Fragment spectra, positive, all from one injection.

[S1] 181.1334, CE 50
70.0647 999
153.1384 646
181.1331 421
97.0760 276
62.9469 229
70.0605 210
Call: Ion C10H17N2O+, likely [M+H]+ of C10H16N2O; structure open. RT 1062 s.
Structure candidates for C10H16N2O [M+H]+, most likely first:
- 5% 2-(3,4-dihydro-2H-pyrrol-4-yl)piperidine-1-carbaldehyde, O=CN1CCCCC1C1C=NCC1
- 5% O=CN1CCCN2CCCCC=C12
- 5% O=C1CN(C2CC2)CC2CCCN12
- 85% none of these
Annotated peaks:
- 70.0647 C4H8N+
- 97.0760 C5H9N2+ loss of C5H8O
- 153.1384 C9H17N2+ loss of CO
- 181.1331 C10H17N2O+ precursor

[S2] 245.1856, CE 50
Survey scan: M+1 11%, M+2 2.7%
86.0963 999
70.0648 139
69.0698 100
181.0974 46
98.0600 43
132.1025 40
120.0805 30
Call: [M+H]+ of C12H24N2O3; a weak lead is H-Leu-Ile-OH, CCC(C)C(NC(=O)C(N)CC(C)C)C(=O)O or something close to it. RT 1063 s.
Annotated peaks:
- 69.0698 C5H9+
- 70.0648 C4H8N+
- 86.0963 C5H12N+
- 98.0600 C5H8NO+
- 132.1025 C6H14NO2+

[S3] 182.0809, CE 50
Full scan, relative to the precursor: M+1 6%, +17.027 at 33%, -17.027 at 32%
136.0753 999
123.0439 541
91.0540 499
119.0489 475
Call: [M+H]+ of C9H11NO3; a weak lead is Tyrosine, NC(Cc1ccc(O)cc1)C(=O)O or something close to it. RT 1063 s.
Structure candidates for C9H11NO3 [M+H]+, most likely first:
- 43% Tyrosine, NC(Cc1ccc(O)cc1)C(=O)O
- 3% 3-Hydroxyphenylalanine, NC(Cc1cccc(O)c1)C(=O)O
- 3% o-Tyrosine, NC(Cc1ccccc1O)C(=O)O
- 51% none of these
Annotated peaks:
- 91.0540 C7H7+ loss of C2H5NO3
- 119.0489 C8H7O+ loss of CH5NO2
- 123.0439 C7H7O2+ loss of C2H5NO
- 136.0753 C8H10NO+ loss of CH2O2

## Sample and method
Organism or sample type: Escherichia coli
Acquired on: Thermo Orbitrap Exploris 240
Time: 0 h
Treatment: untreated growth control
Material: culture supernatant
Strain: clinical isolate
Study: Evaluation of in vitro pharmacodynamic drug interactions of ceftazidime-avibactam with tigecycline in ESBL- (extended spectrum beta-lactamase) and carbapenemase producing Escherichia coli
